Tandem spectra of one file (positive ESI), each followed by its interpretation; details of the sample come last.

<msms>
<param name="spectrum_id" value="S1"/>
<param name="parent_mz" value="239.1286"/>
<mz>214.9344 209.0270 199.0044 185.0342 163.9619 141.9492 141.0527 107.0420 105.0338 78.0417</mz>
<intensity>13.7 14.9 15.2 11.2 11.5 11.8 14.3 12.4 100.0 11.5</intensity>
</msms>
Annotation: Best ion formula, uncertain: C13H19O4+. Much of the strong signal is not assigned to this ion. Observed at 0.9 min.

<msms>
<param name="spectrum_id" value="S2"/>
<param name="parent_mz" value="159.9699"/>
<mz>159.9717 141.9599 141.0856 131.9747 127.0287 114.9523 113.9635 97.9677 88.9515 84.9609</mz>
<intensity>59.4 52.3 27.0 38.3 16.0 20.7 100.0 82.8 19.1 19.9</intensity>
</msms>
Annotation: Likely inorganic or metal-containing ion. Observed at 1.2 min.

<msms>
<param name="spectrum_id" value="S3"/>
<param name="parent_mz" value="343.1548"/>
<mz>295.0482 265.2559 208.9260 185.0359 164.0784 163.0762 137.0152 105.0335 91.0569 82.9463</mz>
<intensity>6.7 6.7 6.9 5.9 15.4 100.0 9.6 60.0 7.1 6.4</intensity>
<assignment>"" "" "" "" "" "C10H11O2+" "" "C7H5O+" "" ""</assignment>
</msms>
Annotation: Tentatively Di(propylene glycol) dibenzoate, CC(COCC(C)OC(=O)c1ccccc1)OC(=O)c1ccccc1 or a related isomer (C20H22O5, [M+H]+). This scan alone may not settle the call. Observed at 1.3 min.
Possible structures for C20H22O5 [M+H]+ (probability): Di(propylene glycol) dibenzoate, CC(COCC(C)OC(=O)c1ccccc1)OC(=O)c1ccccc1, p=0.33; 2-(2-benzoyloxypropoxy)propyl benzoate, CC(COC(=O)c1ccccc1)OCC(C)OC(=O)c1ccccc1, p=0.20; 3-(3-benzoyloxypropoxy)propyl benzoate, O=C(OCCCOCCCOC(=O)c1ccccc1)c1ccccc1, p=0.09; other, p=0.38

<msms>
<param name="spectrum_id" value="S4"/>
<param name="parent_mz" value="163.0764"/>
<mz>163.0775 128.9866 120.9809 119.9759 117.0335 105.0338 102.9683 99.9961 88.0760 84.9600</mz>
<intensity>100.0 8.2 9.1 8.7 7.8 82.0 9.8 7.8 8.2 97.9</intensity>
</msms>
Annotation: By mass alone: 88.0760 C4H10NO+. No confident formula. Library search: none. Observed at 1.3 min.

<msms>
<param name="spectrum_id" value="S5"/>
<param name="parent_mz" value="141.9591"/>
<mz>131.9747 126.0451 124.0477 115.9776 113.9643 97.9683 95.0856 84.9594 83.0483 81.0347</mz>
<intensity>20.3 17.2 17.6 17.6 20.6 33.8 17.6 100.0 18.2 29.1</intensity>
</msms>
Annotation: Likely inorganic or metal-containing ion. This scan alone may not settle the call. Observed at 1.2 min.

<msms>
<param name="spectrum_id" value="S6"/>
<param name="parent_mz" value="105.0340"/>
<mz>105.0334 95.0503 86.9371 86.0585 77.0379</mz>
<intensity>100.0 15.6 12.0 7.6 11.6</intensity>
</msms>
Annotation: Ion formula C7H5O+; adduct and structure open. This scan alone may not settle the call. Observed at 1.6 min.

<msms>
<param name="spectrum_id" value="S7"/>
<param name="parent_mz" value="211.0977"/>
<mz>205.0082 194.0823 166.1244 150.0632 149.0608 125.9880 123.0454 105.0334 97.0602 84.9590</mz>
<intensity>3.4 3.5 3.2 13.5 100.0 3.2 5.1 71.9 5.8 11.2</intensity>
<assignment>"" "" "" "" "C9H9O2+ (*CCOC(=O)c1ccccc1)" "" "C7H7O2+ (*OC(=O)c1ccccc1)" "C7H5O+ benzoyl" "" ""</assignment>
</msms>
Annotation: Likely 2-(2-Hydroxyethoxy)ethyl benzoate, O=C(OCCOCCO)c1ccccc1 (C11H14O4, [M+H]+). Class: Benzene and substituted derivatives. This scan alone may not settle the call. Observed at 0.7 min.
Possible structures for C11H14O4 [M+H]+ (probability): 2-(2-Hydroxyethoxy)ethyl benzoate, O=C(OCCOCCO)c1ccccc1, p=0.77; other, p=0.23

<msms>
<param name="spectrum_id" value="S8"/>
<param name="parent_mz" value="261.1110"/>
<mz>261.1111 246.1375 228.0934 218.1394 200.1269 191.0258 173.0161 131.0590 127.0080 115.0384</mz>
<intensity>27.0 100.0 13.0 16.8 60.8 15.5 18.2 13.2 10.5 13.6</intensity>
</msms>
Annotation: Best ion formula, uncertain: C13H18NaO4+. Another ion of the same compound would help confirm this. Much of the strong signal is not assigned to this ion. Observed at 0.8 min.

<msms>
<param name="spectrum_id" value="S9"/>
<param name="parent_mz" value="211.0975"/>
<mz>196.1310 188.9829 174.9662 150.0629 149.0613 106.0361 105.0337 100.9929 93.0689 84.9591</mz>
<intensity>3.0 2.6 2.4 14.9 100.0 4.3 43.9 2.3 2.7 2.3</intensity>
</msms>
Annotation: Ion formula C11H15O4+; adduct and structure open. This scan alone may not settle the call. Much of the strong signal is not assigned to this ion. Observed at 1.2 min.

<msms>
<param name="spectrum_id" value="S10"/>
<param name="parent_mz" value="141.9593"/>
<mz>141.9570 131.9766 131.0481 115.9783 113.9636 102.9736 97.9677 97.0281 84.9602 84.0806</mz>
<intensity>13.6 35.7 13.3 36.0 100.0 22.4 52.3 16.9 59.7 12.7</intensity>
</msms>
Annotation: Likely inorganic or metal-containing ion. Observed at 0.7 min.

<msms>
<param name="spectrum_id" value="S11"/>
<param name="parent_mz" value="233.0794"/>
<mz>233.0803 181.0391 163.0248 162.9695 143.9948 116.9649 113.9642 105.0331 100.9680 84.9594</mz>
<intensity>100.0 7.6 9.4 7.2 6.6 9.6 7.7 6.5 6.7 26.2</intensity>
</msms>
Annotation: Best ion formula, uncertain: C11H14NaO4+. Another ion of the same compound would help confirm this. Observed at 1.1 min.

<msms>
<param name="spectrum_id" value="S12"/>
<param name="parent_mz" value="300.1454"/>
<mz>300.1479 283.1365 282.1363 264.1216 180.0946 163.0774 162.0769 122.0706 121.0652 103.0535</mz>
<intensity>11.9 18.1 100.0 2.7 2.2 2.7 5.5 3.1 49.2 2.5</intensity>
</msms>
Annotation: Best ion formula, uncertain: C14H22NO6+. This scan alone may not settle the call. Observed at 0.6 min.

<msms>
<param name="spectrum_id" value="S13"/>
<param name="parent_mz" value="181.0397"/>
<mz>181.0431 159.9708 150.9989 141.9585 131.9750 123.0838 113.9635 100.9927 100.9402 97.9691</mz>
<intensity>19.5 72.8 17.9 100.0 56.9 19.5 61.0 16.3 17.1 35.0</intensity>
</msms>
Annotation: Likely inorganic or metal-containing ion. This scan alone may not settle the call. Observed at 1.0 min.

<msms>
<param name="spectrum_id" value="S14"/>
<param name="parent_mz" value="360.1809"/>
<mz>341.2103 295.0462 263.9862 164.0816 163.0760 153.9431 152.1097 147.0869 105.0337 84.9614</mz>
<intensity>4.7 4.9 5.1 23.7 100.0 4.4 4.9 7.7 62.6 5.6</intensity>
<assignment>"" "" "" "" "C10H11O2+" "" "" "" "C7H5O+" ""</assignment>
</msms>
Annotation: Ion formula C20H26NO5+; adduct and structure open. This scan alone may not settle the call. Observed at 1.0 min.

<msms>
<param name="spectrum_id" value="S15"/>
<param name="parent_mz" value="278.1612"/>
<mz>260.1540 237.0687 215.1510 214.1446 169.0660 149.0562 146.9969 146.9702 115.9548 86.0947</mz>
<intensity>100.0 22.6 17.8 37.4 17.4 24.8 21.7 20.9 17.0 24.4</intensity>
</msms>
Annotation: Best ion formula, uncertain: C12H24NO6+. This scan alone may not settle the call. Much of the strong signal is not assigned to this ion. Observed at 1.4 min.

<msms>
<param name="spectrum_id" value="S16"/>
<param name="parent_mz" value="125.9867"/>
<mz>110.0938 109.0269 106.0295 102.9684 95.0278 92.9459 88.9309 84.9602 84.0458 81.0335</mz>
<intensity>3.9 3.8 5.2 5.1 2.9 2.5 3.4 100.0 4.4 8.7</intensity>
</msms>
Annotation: Likely calcium adduct ion: CaC3H4NO2+. Observed at 0.8 min.

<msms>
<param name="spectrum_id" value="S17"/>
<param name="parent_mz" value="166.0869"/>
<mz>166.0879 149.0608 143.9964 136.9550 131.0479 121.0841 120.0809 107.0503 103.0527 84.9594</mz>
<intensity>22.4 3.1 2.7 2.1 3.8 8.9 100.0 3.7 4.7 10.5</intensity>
<assignment>"C9H12NO2+ precursor" "" "" "" "" "" "C8H10N+ (loss of CH2O2)" "" "" ""</assignment>
</msms>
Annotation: Ion formula C9H12NO2+; adduct and structure open. This scan alone may not settle the call. Observed at 0.9 min.

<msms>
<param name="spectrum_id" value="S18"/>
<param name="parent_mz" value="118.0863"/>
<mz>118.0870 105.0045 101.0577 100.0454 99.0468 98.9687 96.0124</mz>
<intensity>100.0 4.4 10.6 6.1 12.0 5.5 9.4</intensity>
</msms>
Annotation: Best ion formula, uncertain: C5H12NO2+. Observed at 0.8 min.

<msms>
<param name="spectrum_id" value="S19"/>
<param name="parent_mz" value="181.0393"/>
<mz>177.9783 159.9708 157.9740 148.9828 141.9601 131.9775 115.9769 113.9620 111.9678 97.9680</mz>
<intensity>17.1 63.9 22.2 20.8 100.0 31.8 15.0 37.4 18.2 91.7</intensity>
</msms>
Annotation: Likely inorganic or metal-containing ion. Observed at 1.4 min.

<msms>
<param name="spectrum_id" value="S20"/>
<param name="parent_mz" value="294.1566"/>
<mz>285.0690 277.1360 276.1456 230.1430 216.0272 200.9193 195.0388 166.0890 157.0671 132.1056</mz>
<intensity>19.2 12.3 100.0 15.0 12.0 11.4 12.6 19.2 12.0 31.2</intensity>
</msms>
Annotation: Ion formula C12H24NO7+; adduct and structure open. This scan alone may not settle the call. Much of the strong signal is not assigned to this ion. Observed at 1.1 min.

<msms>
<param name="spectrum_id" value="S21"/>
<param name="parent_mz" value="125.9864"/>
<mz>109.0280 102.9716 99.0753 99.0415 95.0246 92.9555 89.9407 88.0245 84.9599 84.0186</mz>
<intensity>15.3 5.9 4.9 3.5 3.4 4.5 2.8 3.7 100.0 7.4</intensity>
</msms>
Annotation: Likely calcium adduct ion: CaC3H4NO2+. Observed at 1.3 min.

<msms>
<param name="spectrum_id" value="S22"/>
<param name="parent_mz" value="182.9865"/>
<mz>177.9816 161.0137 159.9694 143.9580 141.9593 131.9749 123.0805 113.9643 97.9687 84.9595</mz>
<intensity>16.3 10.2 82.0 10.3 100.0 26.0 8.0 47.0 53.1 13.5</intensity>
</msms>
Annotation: Likely inorganic or metal-containing ion. Observed at 0.9 min.

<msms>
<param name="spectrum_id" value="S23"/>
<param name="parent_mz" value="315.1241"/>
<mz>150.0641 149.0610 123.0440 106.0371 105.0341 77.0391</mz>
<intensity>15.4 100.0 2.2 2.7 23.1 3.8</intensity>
<assignment>"" "C9H9O2+ (*CCOC(=O)c1ccccc1)" "" "" "C7H5O+ benzoyl" ""</assignment>
</msms>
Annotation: Likely Diethylene glycol dibenzoate, O=C(OCCOCCOC(=O)c1ccccc1)c1ccccc1 (C18H18O5, [M+H]+). This scan alone may not settle the call. Observed at 0.6 min.
Possible structures for C18H18O5 [M+H]+ (probability): Diethylene glycol dibenzoate, O=C(OCCOCCOC(=O)c1ccccc1)c1ccccc1, p=0.87; other, p=0.13

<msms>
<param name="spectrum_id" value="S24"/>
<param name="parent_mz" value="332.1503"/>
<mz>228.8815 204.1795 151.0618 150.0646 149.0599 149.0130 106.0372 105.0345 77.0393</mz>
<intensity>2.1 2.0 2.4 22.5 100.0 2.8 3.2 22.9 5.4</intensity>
<assignment>"" "" "" "" "C9H9O2+ (*CCOC(=O)c1ccccc1)" "" "" "C7H5O+ benzoyl" "C6H5+ phenyl"</assignment>
</msms>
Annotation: Diethylene glycol dibenzoate, O=C(OCCOCCOC(=O)c1ccccc1)c1ccccc1; C18H18O5, [M+NH4]+. No standard was run. Class: Benzene and substituted derivatives. This scan alone may not settle the call. Observed at 1.2 min.
Possible structures for C18H18O5 [M+NH4]+ (probability): Diethylene glycol dibenzoate, O=C(OCCOCCOC(=O)c1ccccc1)c1ccccc1, p=0.91; other, p=0.09

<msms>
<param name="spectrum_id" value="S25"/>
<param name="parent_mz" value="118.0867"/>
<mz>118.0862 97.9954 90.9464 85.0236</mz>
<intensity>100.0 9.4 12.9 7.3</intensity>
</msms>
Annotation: Ion formula C5H12NO2+; adduct and structure open. Observed at 1.4 min.

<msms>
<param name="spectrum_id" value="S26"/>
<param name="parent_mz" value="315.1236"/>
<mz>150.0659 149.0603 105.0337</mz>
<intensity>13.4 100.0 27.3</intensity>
<assignment>"" "C9H9O2+ (*CCOC(=O)c1ccccc1)" "C7H5O+ benzoyl"</assignment>
</msms>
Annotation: Likely Diethylene glycol dibenzoate, O=C(OCCOCCOC(=O)c1ccccc1)c1ccccc1 (C18H18O5, [M+H]+). Observed at 1.1 min.
Possible structures for C18H18O5 [M+H]+ (probability): Diethylene glycol dibenzoate, O=C(OCCOCCOC(=O)c1ccccc1)c1ccccc1, p=0.84; other, p=0.16

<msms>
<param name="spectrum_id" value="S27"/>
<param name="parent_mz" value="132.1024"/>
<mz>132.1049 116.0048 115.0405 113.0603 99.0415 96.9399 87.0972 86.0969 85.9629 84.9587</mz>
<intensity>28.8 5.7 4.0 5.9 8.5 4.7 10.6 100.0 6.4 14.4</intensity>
<assignment>"" "" "" "" "" "" "" "C5H12N+ (loss of CH2O2)" "" ""</assignment>
</msms>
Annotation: Ion C6H14NO2+, likely [M+H]+ of C6H13NO2; structure open. This scan alone may not settle the call. Observed at 1.6 min.
Possible structures for C6H13NO2 [M+H]+ (probability): Isoleucine, CCC(C)C(N)C(=O)O, p=0.19; Leucine, CC(C)CC(N)C(=O)O, p=0.04; other, p=0.77

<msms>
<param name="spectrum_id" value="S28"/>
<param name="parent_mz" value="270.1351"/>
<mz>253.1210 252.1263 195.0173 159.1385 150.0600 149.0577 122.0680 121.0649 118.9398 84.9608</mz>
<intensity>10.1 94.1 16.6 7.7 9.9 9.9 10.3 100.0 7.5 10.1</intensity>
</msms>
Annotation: Ion formula C13H20NO5+; adduct and structure open. This scan alone may not settle the call. Observed at 0.9 min.

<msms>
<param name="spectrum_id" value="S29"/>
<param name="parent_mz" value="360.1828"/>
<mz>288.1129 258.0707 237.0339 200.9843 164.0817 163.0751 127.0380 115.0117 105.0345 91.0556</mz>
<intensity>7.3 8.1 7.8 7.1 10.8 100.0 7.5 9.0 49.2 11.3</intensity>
<assignment>"" "" "" "" "" "C10H11O2+" "" "" "C7H5O+" ""</assignment>
</msms>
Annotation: Ion formula C20H26NO5+; adduct and structure open. This scan alone may not settle the call. Observed at 1.6 min.

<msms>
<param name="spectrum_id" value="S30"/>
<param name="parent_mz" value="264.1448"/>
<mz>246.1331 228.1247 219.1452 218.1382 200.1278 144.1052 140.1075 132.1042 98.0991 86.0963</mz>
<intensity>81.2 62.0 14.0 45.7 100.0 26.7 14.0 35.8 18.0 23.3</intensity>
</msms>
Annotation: Ion formula C11H22NO6+; adduct and structure open. Observed at 0.6 min.

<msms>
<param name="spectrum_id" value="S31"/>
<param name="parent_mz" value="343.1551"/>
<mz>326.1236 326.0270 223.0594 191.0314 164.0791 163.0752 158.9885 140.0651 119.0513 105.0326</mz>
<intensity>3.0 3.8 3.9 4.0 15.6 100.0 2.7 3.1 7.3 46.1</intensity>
<assignment>"" "" "" "" "" "C10H11O2+" "" "" "" ""</assignment>
</msms>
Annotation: Tentatively Di(propylene glycol) dibenzoate, CC(COCC(C)OC(=O)c1ccccc1)OC(=O)c1ccccc1 or a related isomer (C20H22O5, [M+H]+). This scan alone may not settle the call. Observed at 0.7 min.
Possible structures for C20H22O5 [M+H]+ (probability): Di(propylene glycol) dibenzoate, CC(COCC(C)OC(=O)c1ccccc1)OC(=O)c1ccccc1, p=0.38; 2-(2-benzoyloxypropoxy)propyl benzoate, CC(COC(=O)c1ccccc1)OCC(C)OC(=O)c1ccccc1, p=0.23; 3-(3-benzoyloxypropoxy)propyl benzoate, O=C(OCCCOCCCOC(=O)c1ccccc1)c1ccccc1, p=0.10; other, p=0.29

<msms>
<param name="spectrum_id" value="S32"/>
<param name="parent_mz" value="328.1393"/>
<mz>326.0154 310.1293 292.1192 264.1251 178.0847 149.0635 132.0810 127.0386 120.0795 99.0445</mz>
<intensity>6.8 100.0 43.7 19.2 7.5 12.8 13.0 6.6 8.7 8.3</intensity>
<assignment>"" "C15H20NO6+ (loss of H2O)" "C15H18NO5+ (loss of 2 H2O)" "C14H18NO4+ (loss of CH2O2 + H2O)" "" "" "C9H10N+" "C6H7O3+" "" "C5H7O2+"</assignment>
</msms>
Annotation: Ion C15H22NO7+, likely [M+H]+ of C15H21NO7; structure open. Observed at 1.3 min.

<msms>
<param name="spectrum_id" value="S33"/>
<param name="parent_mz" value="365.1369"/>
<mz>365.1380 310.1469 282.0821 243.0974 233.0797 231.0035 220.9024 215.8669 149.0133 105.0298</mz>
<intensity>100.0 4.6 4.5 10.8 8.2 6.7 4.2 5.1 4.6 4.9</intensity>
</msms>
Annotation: Best ion formula, uncertain: C20H22NaO5+. Another ion of the same compound would help confirm this. Observed at 1.3 min.

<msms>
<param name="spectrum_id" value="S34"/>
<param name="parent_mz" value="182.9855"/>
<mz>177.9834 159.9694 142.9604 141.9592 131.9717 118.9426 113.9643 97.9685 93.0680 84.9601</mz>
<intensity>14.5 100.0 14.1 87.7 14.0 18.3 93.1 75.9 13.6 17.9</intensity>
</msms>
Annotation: Likely inorganic or metal-containing ion. Observed at 1.5 min.

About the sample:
Sample origin: Homo sapiens
Instrument: maXis
Extract: ethanol extraction
Recent antibiotic use: <1 week
Material: stool
Project: CMI - UVA Fecal Metabolomics 10.11.2018
Keywords: CMI, GNPS, Fecal, Metabolomics
MassIVE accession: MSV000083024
